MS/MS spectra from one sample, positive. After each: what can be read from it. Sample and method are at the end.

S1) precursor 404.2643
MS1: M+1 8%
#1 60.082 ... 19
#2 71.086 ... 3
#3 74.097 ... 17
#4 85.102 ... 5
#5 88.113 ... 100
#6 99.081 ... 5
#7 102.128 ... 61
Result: Formula candidates: C20H38NO7+ (84% of fragment height). Assuming C20H38NO7+: fragment formulas: 99.081 C6H11O+, 85.102 C6H13+. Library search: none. Eluted at 30.1 min. CE 30.

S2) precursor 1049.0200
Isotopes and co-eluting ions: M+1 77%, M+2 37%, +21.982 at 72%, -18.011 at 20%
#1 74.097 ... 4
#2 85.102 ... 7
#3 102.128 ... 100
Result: Tentative composition C67H134NO6+. Confidence 0.51. Eluted at 30.1 min. CE 30.
Fragment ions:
- 85.102 C6H13+

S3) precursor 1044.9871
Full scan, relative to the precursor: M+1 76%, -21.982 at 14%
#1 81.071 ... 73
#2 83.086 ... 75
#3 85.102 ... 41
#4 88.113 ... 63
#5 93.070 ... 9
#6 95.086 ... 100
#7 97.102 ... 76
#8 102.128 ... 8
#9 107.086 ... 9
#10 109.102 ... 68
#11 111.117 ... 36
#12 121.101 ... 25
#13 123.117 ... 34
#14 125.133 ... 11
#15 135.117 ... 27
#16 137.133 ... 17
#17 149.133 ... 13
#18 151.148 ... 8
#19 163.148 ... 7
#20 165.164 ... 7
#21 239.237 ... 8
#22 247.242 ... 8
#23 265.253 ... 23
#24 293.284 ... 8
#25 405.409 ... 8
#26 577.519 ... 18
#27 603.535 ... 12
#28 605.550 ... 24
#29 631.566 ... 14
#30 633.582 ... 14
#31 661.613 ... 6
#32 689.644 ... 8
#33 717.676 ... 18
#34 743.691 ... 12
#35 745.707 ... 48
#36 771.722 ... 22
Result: Ion formula C67H130NO6+; adduct and structure open. This scan alone may not settle the call. Confidence 0.91. Eluted at 30.2 min. CE 30.
Fragment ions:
- 771.722 C51H95O4+
- 745.707 C49H93O4+
- 743.691 C49H91O4+
- 717.676 C47H89O4+
- 689.644 C45H85O4+
- 661.613 C43H81O4+
- 633.582 C41H77O4+
- 631.566 C41H75O4+
- 605.550 C39H73O4+
- 603.535 C39H71O4+
- 577.519 C37H69O4+
- 405.409 C28H53O+
- 293.284 C20H37O+
- 265.253 C18H33O+
- 247.242 C18H31+
- 239.237 C16H31O+
- 165.164 C12H21+
- 163.148 C12H19+
- 151.148 C11H19+
- 149.133 C11H17+
- 137.133 C10H17+
- 135.117 C10H15+
- 125.133 C9H17+
- 123.117 C9H15+
- 121.101 C9H13+
- 111.117 C8H15+
- 109.102 C8H13+
- 107.086 C8H11+
- 97.102 C7H13+
- 95.086 C7H11+
- 93.070 C7H9+
- 85.102 C6H13+
- 83.086 C6H11+
- 81.071 C6H9+

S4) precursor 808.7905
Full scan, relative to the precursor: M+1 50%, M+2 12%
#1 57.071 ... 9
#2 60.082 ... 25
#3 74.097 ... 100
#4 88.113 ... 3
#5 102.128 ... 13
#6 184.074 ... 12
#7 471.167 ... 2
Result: Small ions: 102.128 C6H16N+, 74.097 C4H12N+. Formula: undetermined. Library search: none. Eluted at 30.1 min. CE 30.

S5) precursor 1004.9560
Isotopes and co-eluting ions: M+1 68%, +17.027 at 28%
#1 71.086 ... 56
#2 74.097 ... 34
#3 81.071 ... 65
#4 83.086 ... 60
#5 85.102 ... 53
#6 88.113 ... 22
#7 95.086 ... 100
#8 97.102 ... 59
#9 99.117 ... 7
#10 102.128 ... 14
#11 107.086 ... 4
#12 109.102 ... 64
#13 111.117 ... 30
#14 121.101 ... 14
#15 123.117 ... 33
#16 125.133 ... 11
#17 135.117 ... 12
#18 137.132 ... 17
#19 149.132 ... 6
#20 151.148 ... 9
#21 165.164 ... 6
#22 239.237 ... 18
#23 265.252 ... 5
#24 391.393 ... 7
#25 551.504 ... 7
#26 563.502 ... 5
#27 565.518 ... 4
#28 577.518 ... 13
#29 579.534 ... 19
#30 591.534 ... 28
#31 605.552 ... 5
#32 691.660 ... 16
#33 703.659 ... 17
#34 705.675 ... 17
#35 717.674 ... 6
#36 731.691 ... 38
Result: Ion formula C64H126NO6+; adduct and structure open. This scan alone may not settle the call. Confidence 0.96. Eluted at 30.1 min. CE 30.
Fragment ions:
- 731.691 C48H91O4+
- 717.674 C47H89O4+
- 705.675 C46H89O4+
- 703.659 C46H87O4+
- 691.660 C45H87O4+
- 605.552 C39H73O4+
- 591.534 C38H71O4+
- 579.534 C37H71O4+
- 577.518 C37H69O4+
- 565.518 C36H69O4+
- 563.502 C36H67O4+
- 391.393 C27H51O+
- 265.252 C18H33O+
- 239.237 C16H31O+
- 165.164 C12H21+
- 151.148 C11H19+
- 149.132 C11H17+
- 137.132 C10H17+
- 135.117 C10H15+
- 125.133 C9H17+
- 123.117 C9H15+
- 121.101 C9H13+
- 111.117 C8H15+
- 109.102 C8H13+
- 107.086 C8H11+
- 99.117 C7H15+
- 97.102 C7H13+
- 95.086 C7H11+
- 85.102 C6H13+
- 83.086 C6H11+
- 81.071 C6H9+
- 71.086 C5H11+

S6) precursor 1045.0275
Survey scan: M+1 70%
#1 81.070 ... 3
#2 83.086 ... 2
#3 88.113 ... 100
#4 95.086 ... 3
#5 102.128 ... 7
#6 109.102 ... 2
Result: Small ions: 102.128 C6H16N+, 88.113 C5H14N+. Formula: undetermined. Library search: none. Eluted at 30.1 min. CE 30.

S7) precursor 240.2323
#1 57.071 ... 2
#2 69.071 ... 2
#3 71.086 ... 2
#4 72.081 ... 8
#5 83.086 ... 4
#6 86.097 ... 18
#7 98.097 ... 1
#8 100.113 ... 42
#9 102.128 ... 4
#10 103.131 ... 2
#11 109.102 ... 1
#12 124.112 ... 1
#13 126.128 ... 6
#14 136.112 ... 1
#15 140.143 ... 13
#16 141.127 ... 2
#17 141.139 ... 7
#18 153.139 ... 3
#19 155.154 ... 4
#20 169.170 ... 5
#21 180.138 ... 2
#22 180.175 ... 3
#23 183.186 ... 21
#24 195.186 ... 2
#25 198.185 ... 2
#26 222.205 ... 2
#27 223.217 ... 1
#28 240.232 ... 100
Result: C15H30NO+; most likely C15H29NO as [M+H]+. No structure assigned. Confidence 0.77. Eluted at 30.2 min. CE 30.
Fragment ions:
- 240.232 C15H30NO+ precursor
- 198.185 C12H24NO+ (loss of C3H6)
- 180.175 C12H22N+ (loss of C3H8O)
- 140.143 C9H18N+
- 126.128 C8H16N+
- 102.128 C6H16N+
- 100.113 C6H14N+
- 86.097 C5H12N+
- 83.086 C6H11+
- 72.081 C4H10N+
- 71.086 C5H11+
- 69.071 C5H9+
- 57.071 C4H9+

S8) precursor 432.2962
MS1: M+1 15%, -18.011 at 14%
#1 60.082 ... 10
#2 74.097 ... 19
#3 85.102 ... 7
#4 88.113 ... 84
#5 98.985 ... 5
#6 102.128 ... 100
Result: Tentative composition C22H42NO7+. Confidence 0.50. Eluted at 30.2 min. CE 30.
Fragment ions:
- 85.102 C6H13+

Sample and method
Sample origin: Homo sapiens
Instrument: Thermo Q Exactive Orbitrap
Study design: Untargeted lipidomics of MiaPaCa-2 pancreatic cancer cells compared between control and cystine limitation stress adapted (CLSA) cells. The study asks how chronic cystine limitation reprograms lipid metabolism.
Extract: methanol/MTBE/water lipid extraction (upper MTBE phase)
Material: pancreatic cancer cells
Strain: MiaPaCa-2
Sample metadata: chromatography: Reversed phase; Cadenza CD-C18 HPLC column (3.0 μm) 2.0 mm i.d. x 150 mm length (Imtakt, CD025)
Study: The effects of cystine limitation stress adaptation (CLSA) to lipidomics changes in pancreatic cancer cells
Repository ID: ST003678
